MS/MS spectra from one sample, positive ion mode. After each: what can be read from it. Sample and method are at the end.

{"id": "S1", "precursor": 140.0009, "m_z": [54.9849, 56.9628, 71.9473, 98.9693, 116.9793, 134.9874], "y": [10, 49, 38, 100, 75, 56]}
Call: Likely inorganic or metal-containing ion. (p = 0.80). RT 9 s.

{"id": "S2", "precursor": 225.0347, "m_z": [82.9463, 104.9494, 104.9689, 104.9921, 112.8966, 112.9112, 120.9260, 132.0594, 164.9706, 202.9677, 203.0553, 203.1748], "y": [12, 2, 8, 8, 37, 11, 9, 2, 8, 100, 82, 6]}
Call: Likely inorganic or metal-containing ion. (p = 0.80). RT 23 s.

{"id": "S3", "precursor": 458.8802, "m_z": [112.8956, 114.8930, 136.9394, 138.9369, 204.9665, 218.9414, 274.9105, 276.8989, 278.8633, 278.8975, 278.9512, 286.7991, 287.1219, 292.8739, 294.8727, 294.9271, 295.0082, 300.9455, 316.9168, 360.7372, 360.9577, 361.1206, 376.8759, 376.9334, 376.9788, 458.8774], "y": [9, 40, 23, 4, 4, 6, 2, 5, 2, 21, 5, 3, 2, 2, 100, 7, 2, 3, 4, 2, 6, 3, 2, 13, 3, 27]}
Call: Likely inorganic or metal-containing ion. (p = 0.80). RT 24 s.

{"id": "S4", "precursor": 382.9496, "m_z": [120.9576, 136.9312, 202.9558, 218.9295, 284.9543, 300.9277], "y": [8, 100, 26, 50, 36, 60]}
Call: Likely inorganic or metal-containing ion. (p = 0.80). RT 24 s.

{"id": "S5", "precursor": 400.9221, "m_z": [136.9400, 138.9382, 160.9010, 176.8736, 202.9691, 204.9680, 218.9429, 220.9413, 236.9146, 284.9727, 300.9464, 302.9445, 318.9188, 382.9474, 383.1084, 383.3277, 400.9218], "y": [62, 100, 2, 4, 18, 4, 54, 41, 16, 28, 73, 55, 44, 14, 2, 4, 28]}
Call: Likely inorganic or metal-containing ion. (p = 0.80). RT 24 s.

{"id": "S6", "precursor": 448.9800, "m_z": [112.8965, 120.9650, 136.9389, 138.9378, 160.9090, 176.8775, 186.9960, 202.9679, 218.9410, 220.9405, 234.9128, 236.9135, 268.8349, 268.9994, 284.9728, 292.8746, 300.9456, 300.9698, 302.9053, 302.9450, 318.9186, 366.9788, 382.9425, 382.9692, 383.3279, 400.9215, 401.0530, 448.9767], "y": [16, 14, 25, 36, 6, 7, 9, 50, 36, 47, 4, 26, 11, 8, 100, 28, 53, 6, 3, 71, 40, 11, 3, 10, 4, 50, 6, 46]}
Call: Likely inorganic or metal-containing ion. (p = 0.80). RT 25 s.

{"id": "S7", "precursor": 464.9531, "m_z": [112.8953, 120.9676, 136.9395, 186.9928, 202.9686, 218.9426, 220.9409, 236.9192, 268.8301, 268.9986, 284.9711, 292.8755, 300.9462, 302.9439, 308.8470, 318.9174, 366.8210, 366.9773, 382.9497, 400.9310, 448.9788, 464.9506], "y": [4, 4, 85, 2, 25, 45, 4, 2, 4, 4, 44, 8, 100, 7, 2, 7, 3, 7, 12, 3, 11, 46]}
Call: Likely inorganic or metal-containing ion. (p = 0.80). RT 25 s.

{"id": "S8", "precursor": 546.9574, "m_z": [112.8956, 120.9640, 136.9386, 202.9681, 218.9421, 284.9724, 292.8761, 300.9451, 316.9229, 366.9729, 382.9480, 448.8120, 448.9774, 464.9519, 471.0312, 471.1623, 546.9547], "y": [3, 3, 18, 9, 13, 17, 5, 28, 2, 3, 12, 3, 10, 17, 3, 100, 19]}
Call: Likely inorganic or metal-containing ion. (p = 0.80). RT 25 s.

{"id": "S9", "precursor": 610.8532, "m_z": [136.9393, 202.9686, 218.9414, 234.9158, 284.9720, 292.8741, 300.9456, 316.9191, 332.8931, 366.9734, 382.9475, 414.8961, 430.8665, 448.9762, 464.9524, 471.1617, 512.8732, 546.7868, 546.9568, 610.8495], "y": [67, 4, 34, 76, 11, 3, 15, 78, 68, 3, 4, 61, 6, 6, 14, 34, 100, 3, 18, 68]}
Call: Likely inorganic or metal-containing ion. (p = 0.80). RT 25 s.

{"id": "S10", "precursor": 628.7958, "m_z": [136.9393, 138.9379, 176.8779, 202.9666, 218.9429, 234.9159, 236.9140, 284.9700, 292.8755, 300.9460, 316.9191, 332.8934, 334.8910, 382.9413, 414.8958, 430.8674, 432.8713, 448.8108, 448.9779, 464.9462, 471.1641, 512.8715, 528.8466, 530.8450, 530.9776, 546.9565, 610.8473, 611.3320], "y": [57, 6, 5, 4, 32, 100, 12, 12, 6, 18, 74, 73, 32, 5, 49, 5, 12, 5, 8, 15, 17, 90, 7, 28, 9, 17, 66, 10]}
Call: Likely inorganic or metal-containing ion. A better scan would help confirm this. (p = 0.78). RT 25 s.

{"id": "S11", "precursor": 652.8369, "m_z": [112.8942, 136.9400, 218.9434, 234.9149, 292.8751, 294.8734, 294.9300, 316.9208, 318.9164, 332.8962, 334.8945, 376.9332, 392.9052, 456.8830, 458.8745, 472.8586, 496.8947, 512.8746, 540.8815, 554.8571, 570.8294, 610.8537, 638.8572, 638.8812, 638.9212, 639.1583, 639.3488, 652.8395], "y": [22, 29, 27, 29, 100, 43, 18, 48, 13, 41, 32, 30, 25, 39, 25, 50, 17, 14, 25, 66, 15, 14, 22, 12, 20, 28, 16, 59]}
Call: Likely inorganic or metal-containing ion. A better scan would help confirm this. (p = 0.78). RT 26 s.

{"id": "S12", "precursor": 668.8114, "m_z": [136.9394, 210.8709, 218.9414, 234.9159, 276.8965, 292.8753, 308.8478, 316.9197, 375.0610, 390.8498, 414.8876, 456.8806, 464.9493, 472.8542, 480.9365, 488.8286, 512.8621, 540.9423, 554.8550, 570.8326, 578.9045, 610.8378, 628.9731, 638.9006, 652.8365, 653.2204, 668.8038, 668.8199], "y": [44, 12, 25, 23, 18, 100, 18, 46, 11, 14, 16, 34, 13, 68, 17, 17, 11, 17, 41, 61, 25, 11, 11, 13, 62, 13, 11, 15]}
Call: Likely inorganic or metal-containing ion. (p = 0.80). RT 26 s.

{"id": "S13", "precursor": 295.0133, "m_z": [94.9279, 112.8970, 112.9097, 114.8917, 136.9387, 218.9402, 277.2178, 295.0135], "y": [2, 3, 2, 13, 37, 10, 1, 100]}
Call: Likely inorganic or metal-containing ion. (p = 0.80). RT 27 s.

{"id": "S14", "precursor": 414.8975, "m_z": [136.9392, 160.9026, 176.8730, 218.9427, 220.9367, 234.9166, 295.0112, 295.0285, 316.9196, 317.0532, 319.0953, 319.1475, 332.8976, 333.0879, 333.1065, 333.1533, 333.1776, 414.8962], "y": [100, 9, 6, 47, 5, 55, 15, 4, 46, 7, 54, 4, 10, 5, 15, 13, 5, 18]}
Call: Likely inorganic or metal-containing ion. (p = 0.80). RT 28 s.

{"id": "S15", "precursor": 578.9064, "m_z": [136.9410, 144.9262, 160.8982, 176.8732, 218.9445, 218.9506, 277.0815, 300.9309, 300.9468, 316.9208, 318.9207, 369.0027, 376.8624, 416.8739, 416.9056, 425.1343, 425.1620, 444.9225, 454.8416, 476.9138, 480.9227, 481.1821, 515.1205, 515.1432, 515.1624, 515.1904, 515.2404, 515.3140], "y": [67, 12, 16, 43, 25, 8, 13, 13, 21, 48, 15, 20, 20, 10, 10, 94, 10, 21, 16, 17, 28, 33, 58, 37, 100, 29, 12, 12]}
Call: Likely inorganic or metal-containing ion. A better scan would help confirm this. (p = 0.72). RT 29 s.

{"id": "S16", "precursor": 387.1809, "m_z": [53.0421, 69.0480, 79.0572, 81.0328, 85.0300, 103.0577, 105.0704, 119.0541, 121.0643, 136.9420, 147.0639, 160.8996, 161.0968, 176.8762, 185.0930, 193.1180, 214.1422, 229.0187, 252.1345, 267.1255, 277.2155, 312.0884, 312.0997, 312.1358, 312.1925, 369.1674, 387.1797], "y": [4, 3, 5, 4, 2, 2, 100, 3, 20, 4, 6, 3, 3, 5, 2, 2, 3, 3, 7, 8, 3, 3, 3, 3, 55, 3, 81], "label": ["", "", "", "", "", "", "C8H9+", "", "C8H9O+", "", "C6H11O4+", "", "", "", "", "", "", "", "", "", "", "", "", "", "", "", "C22H27O6+ precursor"]}
Call: [M+H]+ of C22H26O6; best candidate, uncertain: Cc1ccc(C2OC3COC(c4ccc(C)cc4)OC3C(C(O)CO)O2)cc1. (p = 0.50). RT 30 s.
Possible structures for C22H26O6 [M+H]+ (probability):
0.50 Cc1ccc(C2OC3COC(c4ccc(C)cc4)OC3C(C(O)CO)O2)cc1
0.10 Cc1cccc(C2OC3COC(c4cccc(C)c4)OC3C(C(O)CO)O2)c1
0.06 Cc1ccc(C2OC3COC(c4ccccc4C)OC3C(C(O)CO)O2)cc1
0.34 none of these

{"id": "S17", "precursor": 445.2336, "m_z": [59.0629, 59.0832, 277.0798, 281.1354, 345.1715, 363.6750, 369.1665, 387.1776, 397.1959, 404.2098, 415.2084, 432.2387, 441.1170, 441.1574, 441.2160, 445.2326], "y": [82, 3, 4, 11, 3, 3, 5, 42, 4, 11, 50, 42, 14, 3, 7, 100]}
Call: Ion formula C24H33N2O6+; adduct and structure open. This ion alone may not settle the call. RT 30 s.

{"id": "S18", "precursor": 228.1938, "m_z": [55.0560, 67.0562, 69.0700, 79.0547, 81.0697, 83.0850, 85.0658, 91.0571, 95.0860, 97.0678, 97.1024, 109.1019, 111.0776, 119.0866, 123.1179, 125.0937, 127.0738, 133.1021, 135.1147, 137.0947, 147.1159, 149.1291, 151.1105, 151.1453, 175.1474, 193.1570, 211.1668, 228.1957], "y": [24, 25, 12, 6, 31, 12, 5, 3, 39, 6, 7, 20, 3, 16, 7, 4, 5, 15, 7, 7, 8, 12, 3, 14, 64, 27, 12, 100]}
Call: Mass differences fit NH3 to 211.1668, H2O + NH3 to 193.1570. Low-mass fragments fit 83.0850 C6H11+, 81.0697 C6H9+. RT 32 s.

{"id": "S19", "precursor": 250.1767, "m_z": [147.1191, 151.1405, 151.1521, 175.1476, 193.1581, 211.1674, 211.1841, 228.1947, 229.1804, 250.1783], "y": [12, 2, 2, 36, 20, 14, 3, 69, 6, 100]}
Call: Ion formula C13H25NNaO2+; adduct and structure open. This ion alone may not settle the call. RT 32 s.

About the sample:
Source: Mus musculus
Study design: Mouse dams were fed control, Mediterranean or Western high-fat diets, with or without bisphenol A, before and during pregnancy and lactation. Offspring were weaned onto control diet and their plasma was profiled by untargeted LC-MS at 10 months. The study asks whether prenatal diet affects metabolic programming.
Time: 10 months
Treatment: maternal control diet plus BPA
Material: plasma
Data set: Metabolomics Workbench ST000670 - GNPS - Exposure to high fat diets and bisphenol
